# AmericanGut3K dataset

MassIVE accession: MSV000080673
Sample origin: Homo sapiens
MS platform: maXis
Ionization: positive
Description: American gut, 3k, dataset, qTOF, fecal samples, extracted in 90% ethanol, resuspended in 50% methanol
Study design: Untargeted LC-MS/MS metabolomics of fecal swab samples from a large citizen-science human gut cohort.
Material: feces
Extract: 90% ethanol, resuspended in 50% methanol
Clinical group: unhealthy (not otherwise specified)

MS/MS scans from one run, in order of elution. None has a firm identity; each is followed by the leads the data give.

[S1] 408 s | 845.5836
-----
(89.0595,5) C4H9O2+;
(133.0851,9) C6H13O3+;
(177.1119,4);
(255.2309,100) C16H31O2+;
(256.2353,15);
(845.5842,16) C42H85O16+ precursor
-----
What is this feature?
[M+H]+ of C42H84O16; a weak lead is CCCCCCCCCCCCCC(=O)OCCOCCOCCOCCOCCOCCOCCOCCOCCOCCOCCOCCOCCOCCO or something close to it.
Structure candidates for C42H84O16 [M+H]+, most likely first: CCCCCCCCCCCCCC(=O)OCCOCCOCCOCCOCCOCCOCCOCCOCCOCCOCCOCCOCCOCCO, p=62% | not listed, p=38%

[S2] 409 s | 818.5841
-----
(89.0600,5) C4H9O2+;
(133.0856,9) C6H13O3+;
(255.2317,100) C16H31O2+;
(256.2346,18);
(801.5570,5) C40H81O15+ loss of NH3;
(818.5851,71) C40H84NO15+ precursor
-----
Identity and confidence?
Likely CCCCCCCCCCCCCC(=O)OCCOCCOCCOCCOCCOCCOCCOCCOCCOCCOCCOCCOCCO or a close isomer (C40H80O15, [M+NH4]+). Class: Fatty Acyls.
Structure candidates for C40H80O15 [M+NH4]+, most likely first: CCCCCCCCCCCCCC(=O)OCCOCCOCCOCCOCCOCCOCCOCCOCCOCCOCCOCCOCCO, p=78% | not listed, p=22%

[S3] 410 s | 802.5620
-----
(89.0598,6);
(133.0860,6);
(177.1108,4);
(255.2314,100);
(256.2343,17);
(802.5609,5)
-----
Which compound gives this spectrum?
Low-mass fragments fit 133.0860 C6H13O3+, 89.0598 C4H9O2+.

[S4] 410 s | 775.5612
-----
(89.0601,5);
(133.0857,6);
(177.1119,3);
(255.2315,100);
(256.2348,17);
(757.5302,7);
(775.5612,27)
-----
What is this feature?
Best ion formula, uncertain: C39H81O14+. The selected precursor is its M+2 isotope peak.

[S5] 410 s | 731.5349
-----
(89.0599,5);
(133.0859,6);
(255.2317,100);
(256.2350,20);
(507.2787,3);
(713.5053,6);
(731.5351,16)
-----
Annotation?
Best ion formula, uncertain: C37H77O13+. The selected precursor is its M+2 isotope peak.

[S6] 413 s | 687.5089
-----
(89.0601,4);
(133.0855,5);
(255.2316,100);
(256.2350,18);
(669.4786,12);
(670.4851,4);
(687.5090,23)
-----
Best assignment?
Best ion formula, uncertain: C35H73O12+. Class: Organooxygen compounds. The selected precursor is its M+2 isotope peak.

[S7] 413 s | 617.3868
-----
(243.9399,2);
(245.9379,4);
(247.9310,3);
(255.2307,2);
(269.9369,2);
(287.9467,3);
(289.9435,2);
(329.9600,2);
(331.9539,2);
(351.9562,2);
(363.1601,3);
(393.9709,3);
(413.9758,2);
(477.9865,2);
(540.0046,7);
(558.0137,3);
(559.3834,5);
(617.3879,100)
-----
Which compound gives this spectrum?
Best ion formula, uncertain: C30H58NaO11+. A better scan would help confirm this.

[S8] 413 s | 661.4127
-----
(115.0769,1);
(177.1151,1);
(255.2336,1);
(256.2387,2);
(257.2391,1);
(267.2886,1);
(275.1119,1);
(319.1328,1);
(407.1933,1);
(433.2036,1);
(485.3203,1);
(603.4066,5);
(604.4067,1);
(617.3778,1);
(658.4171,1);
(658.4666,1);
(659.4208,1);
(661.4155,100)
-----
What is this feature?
The ion is C32H62NaO12+. A better scan would help confirm this.
